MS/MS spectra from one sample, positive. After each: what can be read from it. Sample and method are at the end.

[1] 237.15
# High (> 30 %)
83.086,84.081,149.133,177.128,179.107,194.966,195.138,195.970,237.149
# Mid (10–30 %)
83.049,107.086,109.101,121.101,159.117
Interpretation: Small ions: 159.117 C12H15+, 149.133 C11H17+, 121.101 C9H13+, 109.101 C8H13+, 107.086 C8H11+, 83.086 C6H11+, 83.049 C5H7O+. Formula: undetermined. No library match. Retention time: 8.3 min.

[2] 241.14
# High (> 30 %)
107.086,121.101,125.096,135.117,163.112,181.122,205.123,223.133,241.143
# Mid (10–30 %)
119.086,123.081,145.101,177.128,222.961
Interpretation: Formula: undetermined. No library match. Retention time: 8.3 min.

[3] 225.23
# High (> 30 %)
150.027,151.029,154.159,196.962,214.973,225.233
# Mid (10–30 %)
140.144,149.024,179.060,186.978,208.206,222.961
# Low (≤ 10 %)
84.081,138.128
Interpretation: Formula: undetermined. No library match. Retention time: 9.0 min.

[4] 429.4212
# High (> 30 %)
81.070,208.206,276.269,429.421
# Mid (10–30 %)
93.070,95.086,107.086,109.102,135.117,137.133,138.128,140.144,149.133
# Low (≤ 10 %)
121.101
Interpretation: Small ions: 149.133 C11H17+, 140.144 C9H18N+, 138.128 C9H16N+, 137.133 C10H17+, 135.117 C10H15+, 121.101 C9H13+, 109.102 C8H13+, 107.086 C8H11+, 95.086 C7H11+, 93.070 C7H9+, 81.070 C6H9+. Formula: undetermined. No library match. Retention time: 9.1 min.

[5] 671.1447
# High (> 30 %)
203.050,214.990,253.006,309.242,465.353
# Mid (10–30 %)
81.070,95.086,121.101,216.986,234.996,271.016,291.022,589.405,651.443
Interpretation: Small ions: 121.101 C9H13+, 95.086 C7H11+, 81.070 C6H9+. Formula: undetermined. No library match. Retention time: 9.3 min.

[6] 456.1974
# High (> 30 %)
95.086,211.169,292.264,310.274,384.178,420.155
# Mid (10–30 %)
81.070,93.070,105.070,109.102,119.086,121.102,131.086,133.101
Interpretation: Small ions: 133.101 C10H13+, 131.086 C10H11+, 121.102 C9H13+, 119.086 C9H11+, 109.102 C8H13+, 105.070 C8H9+, 95.086 C7H11+, 93.070 C7H9+, 81.070 C6H9+. Formula: undetermined. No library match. Retention time: 9.5 min.

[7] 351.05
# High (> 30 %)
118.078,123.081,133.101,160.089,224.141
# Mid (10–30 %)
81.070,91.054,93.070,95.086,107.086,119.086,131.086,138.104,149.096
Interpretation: Small ions: 149.096 C10H13O+, 133.101 C10H13+, 131.086 C10H11+, 123.081 C8H11O+, 119.086 C9H11+, 107.086 C8H11+, 95.086 C7H11+, 93.070 C7H9+, 91.054 C7H7+, 81.070 C6H9+. Commonly read as 91.054 (benzyl or tropylium), though other structures fit. Formula: undetermined. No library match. Retention time: 9.7 min.

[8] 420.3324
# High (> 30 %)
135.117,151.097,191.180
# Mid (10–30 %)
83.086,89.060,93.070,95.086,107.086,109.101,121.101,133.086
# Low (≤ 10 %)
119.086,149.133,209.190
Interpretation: Small ions: 151.097 C6H15O4+, 149.133 C11H17+, 135.117 C10H15+, 133.086 C6H13O3+, 121.101 C9H13+, 119.086 C9H11+, 109.101 C8H13+, 107.086 C8H11+, 95.086 C7H11+, 93.070 C7H9+, 89.060 C4H9O2+, 83.086 C6H11+. Commonly read as 89.060 (polyethylene glycol unit), though other structures fit. Formula: undetermined. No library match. Retention time: 9.8 min.

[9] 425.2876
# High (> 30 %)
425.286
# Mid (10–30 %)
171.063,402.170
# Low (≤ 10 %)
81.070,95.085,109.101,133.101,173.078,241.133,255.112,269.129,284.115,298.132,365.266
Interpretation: Small ions: 133.101 C10H13+, 109.101 C8H13+, 95.085 C7H11+, 81.070 C6H9+. Formula: undetermined. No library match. Retention time: 9.8 min.

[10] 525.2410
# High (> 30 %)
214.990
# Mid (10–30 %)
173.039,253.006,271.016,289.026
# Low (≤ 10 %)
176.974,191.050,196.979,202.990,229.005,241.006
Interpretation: Formula: undetermined. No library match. Retention time: 9.8 min.

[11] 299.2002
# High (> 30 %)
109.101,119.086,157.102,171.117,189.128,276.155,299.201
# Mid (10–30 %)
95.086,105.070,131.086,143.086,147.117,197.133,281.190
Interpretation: Small ions: 171.117 C13H15+, 157.102 C12H13+, 147.117 C11H15+, 143.086 C11H11+, 131.086 C10H11+, 119.086 C9H11+, 109.101 C8H13+, 105.070 C8H9+, 95.086 C7H11+. Formula: undetermined. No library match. Retention time: 9.9 min.

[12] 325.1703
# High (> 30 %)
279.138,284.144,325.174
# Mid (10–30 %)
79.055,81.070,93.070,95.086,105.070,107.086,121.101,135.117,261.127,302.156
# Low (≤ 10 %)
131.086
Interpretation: Small ions: 135.117 C10H15+, 131.086 C10H11+, 121.101 C9H13+, 107.086 C8H11+, 105.070 C8H9+, 95.086 C7H11+, 93.070 C7H9+, 81.070 C6H9+, 79.055 C6H7+. Formula: undetermined. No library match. Retention time: 10.1 min.

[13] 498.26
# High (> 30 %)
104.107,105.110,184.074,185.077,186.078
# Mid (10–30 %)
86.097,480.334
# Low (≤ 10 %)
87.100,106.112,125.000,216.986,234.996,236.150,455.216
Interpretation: Small ions: 104.107 C5H14NO+, 86.097 C5H12N+. Commonly read as 104.107 (choline), though other structures fit. Formula: undetermined. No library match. Retention time: 10.2 min.

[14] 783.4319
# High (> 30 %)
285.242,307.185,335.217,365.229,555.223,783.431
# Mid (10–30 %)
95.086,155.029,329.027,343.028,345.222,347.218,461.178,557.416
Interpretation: Small ions: 95.086 C7H11+. Formula: undetermined. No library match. Retention time: 10.3 min.

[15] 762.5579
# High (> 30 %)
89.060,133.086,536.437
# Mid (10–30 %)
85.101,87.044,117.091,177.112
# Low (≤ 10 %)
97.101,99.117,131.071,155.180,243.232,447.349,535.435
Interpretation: Small ions: 133.086 C6H13O3+, 117.091 C6H13O2+, 89.060 C4H9O2+, 87.044 C4H7O2+, 85.101 C6H13+. Commonly read as 133.086 (polyethylene glycol unit), 89.060 (polyethylene glycol unit), though other structures fit. Formula: undetermined. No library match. Retention time: 10.5 min.

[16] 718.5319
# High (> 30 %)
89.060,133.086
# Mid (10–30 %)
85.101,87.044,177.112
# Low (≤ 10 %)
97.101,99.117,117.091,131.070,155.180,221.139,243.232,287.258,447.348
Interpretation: Small ions: 133.086 C6H13O3+, 117.091 C6H13O2+, 89.060 C4H9O2+, 87.044 C4H7O2+, 85.101 C6H13+. Commonly read as 133.086 (polyethylene glycol unit), 89.060 (polyethylene glycol unit), though other structures fit. Formula: undetermined. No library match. Retention time: 10.5 min.

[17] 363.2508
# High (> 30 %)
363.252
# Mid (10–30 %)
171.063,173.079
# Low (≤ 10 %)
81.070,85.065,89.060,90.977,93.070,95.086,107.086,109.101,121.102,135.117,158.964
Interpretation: Small ions: 135.117 C10H15+, 109.101 C8H13+, 107.086 C8H11+, 95.086 C7H11+, 93.070 C7H9+, 89.060 C4H9O2+, 85.065 C5H9O+, 81.070 C6H9+. Formula: undetermined. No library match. Retention time: 10.6 min.

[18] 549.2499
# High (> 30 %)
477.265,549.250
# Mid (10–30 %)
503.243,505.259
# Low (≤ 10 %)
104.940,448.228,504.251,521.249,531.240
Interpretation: Formula: undetermined. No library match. Retention time: 11.4 min.

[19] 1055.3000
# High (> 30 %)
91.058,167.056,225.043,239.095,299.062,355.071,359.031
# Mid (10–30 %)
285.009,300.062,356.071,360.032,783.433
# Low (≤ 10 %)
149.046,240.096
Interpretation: Reads as siloxane background ion. Estimated probability 0.95. Retention time: 12.7 min.

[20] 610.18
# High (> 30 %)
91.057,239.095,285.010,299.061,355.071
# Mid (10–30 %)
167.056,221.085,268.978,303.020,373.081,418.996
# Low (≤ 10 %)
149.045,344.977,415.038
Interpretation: Reads as siloxane background ion. Estimated probability 0.95. Retention time: 12.8 min.

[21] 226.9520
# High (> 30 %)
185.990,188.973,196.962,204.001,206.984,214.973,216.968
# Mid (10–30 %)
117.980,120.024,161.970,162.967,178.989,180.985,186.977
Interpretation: Reads as inorganic or metal-containing ion. Estimated probability 0.80. Retention time: 13.1 min.

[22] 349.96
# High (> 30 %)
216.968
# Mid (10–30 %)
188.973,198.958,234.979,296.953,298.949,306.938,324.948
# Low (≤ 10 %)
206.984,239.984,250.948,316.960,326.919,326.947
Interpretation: Reads as inorganic or metal-containing ion. Estimated probability 0.80. Retention time: 13.1 min.

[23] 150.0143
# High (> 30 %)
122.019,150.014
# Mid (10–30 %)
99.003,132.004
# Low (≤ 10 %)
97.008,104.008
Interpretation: Formula: undetermined. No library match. Retention time: 14.0 min.

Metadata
Organism listed for the study: Pseudonitzschia
Acquired on: Q-Exactive
Extract: unfiltered
Material: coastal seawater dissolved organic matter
Setting: coastal seawater site
Data set: Pseudonitzschia Metabolomes
Tags: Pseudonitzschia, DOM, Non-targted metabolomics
